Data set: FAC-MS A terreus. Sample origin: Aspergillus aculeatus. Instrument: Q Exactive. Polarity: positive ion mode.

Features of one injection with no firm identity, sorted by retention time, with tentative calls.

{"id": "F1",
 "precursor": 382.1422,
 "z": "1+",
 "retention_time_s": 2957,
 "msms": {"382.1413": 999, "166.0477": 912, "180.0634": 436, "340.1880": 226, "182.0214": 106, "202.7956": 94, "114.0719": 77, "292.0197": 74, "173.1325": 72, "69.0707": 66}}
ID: Fragments with one fitting formula: 69.0707 C5H9+.

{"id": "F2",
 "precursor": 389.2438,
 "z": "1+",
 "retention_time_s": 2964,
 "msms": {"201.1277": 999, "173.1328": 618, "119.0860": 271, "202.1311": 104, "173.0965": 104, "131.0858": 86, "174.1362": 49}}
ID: Fragments with one fitting formula: 131.0858 C10H11+, 119.0860 C9H11+.

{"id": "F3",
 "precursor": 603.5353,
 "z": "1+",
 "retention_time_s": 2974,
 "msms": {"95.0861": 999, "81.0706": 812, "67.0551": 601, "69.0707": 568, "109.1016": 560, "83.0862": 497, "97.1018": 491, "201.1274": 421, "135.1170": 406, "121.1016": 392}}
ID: Fragments with one fitting formula: 121.1016 C9H13+, 109.1016 C8H13+, 97.1018 C7H13+, 95.0861 C7H11+, 83.0862 C6H11+, 81.0706 C6H9+, 69.0707 C5H9+, 67.0551 C5H7+.

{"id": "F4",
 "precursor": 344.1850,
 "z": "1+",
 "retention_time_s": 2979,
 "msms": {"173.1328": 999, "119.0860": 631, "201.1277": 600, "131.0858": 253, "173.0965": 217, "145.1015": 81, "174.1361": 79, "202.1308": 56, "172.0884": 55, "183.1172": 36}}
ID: Fragments with one fitting formula: 145.1015 C11H13+, 131.0858 C10H11+, 119.0860 C9H11+.

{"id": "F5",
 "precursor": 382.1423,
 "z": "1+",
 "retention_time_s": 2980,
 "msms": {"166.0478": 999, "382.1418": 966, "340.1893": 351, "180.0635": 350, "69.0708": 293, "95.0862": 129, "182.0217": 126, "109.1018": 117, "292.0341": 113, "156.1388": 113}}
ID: Fragments with one fitting formula: 156.1388 C9H18NO+, 109.1018 C8H13+, 95.0862 C7H11+, 69.0708 C5H9+.

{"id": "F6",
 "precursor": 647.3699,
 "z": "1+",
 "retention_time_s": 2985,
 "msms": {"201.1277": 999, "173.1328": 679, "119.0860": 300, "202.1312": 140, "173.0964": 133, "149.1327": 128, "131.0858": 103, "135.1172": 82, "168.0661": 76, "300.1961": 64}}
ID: Fragments with one fitting formula: 149.1327 C11H17+, 131.0858 C10H11+, 119.0860 C9H11+.

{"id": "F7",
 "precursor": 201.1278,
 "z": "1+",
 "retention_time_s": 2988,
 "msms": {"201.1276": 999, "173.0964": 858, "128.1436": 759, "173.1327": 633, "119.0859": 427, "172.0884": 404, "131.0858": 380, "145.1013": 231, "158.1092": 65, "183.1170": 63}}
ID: Fragments with one fitting formula: 145.1013 C11H13+, 131.0858 C10H11+, 128.1436 C8H18N+, 119.0859 C9H11+.

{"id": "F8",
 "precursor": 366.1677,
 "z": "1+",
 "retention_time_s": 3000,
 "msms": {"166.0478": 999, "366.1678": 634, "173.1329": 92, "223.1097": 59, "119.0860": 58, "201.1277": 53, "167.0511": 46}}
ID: Fragments with one fitting formula: 119.0860 C9H11+.

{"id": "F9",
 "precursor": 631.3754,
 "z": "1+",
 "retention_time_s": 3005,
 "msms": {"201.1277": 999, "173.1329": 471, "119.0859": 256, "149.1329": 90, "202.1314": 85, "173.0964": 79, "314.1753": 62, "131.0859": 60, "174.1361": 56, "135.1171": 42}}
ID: Fragments with one fitting formula: 149.1329 C11H17+, 131.0859 C10H11+, 119.0859 C9H11+.

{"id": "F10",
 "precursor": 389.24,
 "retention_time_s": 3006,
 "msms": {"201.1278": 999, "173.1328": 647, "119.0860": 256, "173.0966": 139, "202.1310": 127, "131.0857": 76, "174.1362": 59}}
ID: Fragments with one fitting formula: 131.0857 C10H11+, 119.0860 C9H11+.

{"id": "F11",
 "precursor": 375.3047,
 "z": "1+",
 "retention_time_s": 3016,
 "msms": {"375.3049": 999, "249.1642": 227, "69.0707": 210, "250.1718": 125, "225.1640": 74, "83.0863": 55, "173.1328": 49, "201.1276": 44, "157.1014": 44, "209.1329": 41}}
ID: Fragments with one fitting formula: 157.1014 C12H13+, 83.0863 C6H11+, 69.0707 C5H9+.

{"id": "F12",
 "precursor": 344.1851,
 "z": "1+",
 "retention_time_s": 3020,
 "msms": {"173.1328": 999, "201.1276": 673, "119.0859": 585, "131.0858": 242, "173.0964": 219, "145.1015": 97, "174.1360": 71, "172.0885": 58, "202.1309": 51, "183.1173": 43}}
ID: Fragments with one fitting formula: 145.1015 C11H13+, 131.0858 C10H11+, 119.0859 C9H11+.

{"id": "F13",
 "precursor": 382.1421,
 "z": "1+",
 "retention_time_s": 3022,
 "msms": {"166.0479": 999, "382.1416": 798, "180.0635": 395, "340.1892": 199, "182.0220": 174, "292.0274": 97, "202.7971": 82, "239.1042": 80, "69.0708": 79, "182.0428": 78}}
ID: Fragments with one fitting formula: 69.0708 C5H9+.

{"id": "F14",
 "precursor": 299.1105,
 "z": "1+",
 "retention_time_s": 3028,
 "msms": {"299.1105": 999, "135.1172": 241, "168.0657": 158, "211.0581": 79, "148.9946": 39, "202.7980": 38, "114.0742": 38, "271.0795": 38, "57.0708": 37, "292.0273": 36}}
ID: Fragments with one fitting formula: 57.0708 C4H9+.

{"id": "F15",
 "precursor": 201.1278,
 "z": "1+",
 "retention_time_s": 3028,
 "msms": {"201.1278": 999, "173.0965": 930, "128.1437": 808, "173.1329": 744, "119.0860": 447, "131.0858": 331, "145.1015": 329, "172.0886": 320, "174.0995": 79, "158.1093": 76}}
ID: Fragments with one fitting formula: 145.1015 C11H13+, 131.0858 C10H11+, 128.1437 C8H18N+, 119.0860 C9H11+.

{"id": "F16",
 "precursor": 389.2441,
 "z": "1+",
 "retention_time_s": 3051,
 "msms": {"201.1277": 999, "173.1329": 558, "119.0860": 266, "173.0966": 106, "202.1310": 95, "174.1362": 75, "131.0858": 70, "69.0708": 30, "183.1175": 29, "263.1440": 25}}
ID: Fragments with one fitting formula: 131.0858 C10H11+, 119.0860 C9H11+.

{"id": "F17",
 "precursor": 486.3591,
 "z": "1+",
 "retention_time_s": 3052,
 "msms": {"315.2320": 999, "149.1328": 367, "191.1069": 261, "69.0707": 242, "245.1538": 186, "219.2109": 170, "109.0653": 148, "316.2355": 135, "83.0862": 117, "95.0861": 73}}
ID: Fragments with one fitting formula: 149.1328 C11H17+, 109.0653 C7H9O+, 95.0861 C7H11+, 83.0862 C6H11+, 69.0707 C5H9+.

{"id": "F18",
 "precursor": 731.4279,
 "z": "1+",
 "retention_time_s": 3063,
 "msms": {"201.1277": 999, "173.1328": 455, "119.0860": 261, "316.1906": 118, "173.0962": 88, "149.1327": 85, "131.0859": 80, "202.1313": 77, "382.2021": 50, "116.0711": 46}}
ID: Fragments with one fitting formula: 149.1327 C11H17+, 131.0859 C10H11+, 119.0860 C9H11+.

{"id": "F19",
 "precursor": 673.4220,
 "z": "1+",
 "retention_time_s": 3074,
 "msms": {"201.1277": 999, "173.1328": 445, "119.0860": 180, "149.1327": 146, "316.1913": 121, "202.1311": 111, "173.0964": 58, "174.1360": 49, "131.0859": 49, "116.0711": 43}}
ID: Fragments with one fitting formula: 149.1327 C11H17+, 119.0860 C9H11+.

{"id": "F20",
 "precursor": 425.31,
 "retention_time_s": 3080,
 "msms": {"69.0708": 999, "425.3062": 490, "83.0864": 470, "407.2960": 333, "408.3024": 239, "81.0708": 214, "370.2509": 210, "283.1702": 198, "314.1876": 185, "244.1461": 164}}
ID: Fragments with one fitting formula: 83.0864 C6H11+, 81.0708 C6H9+, 69.0708 C5H9+.

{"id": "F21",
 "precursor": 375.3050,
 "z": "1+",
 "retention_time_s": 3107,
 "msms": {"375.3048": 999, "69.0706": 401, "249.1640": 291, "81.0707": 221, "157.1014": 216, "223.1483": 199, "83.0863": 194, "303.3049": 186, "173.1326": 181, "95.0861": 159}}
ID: Fragments with one fitting formula: 157.1014 C12H13+, 95.0861 C7H11+, 83.0863 C6H11+, 81.0707 C6H9+, 69.0706 C5H9+.

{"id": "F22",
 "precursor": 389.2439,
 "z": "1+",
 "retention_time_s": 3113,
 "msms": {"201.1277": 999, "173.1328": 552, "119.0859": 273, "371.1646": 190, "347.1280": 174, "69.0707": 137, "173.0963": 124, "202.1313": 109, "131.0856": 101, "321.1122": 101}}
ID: Fragments with one fitting formula: 131.0856 C10H11+, 119.0859 C9H11+, 69.0707 C5H9+.

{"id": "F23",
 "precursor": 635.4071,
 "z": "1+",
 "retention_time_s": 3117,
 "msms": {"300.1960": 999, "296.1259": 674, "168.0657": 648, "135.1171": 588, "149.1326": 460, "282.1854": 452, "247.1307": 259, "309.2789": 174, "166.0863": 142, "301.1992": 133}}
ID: Fragments with one fitting formula: 149.1326 C11H17+.

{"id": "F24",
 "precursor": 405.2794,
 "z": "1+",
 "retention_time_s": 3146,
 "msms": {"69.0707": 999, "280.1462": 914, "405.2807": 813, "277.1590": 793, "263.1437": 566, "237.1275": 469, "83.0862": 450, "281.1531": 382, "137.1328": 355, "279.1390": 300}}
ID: Fragments with one fitting formula: 137.1328 C10H17+, 83.0862 C6H11+, 69.0707 C5H9+.

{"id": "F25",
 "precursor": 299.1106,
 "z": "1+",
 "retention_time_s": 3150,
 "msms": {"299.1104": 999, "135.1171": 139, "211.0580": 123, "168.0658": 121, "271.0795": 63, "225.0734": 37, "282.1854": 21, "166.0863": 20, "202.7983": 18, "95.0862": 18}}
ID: Fragments with one fitting formula: 95.0862 C7H11+.

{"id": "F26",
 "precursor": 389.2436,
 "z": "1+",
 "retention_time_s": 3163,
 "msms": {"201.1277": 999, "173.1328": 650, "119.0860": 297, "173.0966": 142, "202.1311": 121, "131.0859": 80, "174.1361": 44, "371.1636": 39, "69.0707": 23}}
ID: Fragments with one fitting formula: 131.0859 C10H11+, 119.0860 C9H11+.

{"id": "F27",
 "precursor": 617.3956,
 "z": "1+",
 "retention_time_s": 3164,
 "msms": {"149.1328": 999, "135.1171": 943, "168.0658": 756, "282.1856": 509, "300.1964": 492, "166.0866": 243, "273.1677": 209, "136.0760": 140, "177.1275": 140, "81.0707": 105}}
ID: Fragments with one fitting formula: 149.1328 C11H17+, 81.0707 C6H9+.

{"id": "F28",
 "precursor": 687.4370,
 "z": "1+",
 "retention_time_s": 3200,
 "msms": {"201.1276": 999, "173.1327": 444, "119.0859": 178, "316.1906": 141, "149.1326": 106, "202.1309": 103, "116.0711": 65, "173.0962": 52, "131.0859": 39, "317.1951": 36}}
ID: Fragments with one fitting formula: 149.1326 C11H17+, 119.0859 C9H11+, 116.0711 C5H10NO2+.

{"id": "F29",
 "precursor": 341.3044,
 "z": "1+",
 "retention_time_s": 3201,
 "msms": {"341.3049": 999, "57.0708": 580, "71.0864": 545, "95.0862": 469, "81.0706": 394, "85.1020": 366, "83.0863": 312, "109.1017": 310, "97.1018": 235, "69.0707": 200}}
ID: Fragments with one fitting formula: 109.1017 C8H13+, 97.1018 C7H13+, 95.0862 C7H11+, 85.1020 C6H13+, 83.0863 C6H11+, 81.0706 C6H9+, 71.0864 C5H11+, 69.0707 C5H9+, 57.0708 C4H9+.

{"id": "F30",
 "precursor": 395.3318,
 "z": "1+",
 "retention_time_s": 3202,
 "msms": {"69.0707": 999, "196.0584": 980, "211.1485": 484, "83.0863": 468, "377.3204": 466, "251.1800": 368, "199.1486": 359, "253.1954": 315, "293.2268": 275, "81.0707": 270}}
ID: Fragments with one fitting formula: 83.0863 C6H11+, 81.0707 C6H9+, 69.0707 C5H9+.

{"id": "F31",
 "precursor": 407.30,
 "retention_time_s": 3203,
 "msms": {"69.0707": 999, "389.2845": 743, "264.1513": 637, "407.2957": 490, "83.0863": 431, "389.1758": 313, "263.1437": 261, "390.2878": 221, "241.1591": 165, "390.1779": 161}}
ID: Fragments with one fitting formula: 83.0863 C6H11+, 69.0707 C5H9+.

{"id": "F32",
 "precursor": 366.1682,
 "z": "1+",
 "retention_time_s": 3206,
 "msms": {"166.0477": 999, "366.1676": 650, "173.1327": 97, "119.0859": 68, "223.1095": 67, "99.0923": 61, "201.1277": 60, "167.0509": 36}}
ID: Fragments with one fitting formula: 119.0859 C9H11+, 99.0923 C5H11N2+.

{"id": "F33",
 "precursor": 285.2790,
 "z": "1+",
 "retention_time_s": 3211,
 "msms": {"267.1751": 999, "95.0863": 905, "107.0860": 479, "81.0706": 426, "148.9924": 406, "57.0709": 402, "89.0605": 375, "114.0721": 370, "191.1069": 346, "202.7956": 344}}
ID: Fragments with one fitting formula: 89.0605 C4H9O2+, 81.0706 C6H9+, 57.0709 C4H9+. Possible markers: 89.0605 (polyethylene glycol unit).

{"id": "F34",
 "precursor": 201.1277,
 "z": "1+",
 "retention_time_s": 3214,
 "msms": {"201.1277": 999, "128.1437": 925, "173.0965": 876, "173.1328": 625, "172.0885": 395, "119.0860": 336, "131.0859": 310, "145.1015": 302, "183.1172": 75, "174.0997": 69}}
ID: Fragments with one fitting formula: 145.1015 C11H13+, 131.0859 C10H11+, 128.1437 C8H18N+, 119.0860 C9H11+.
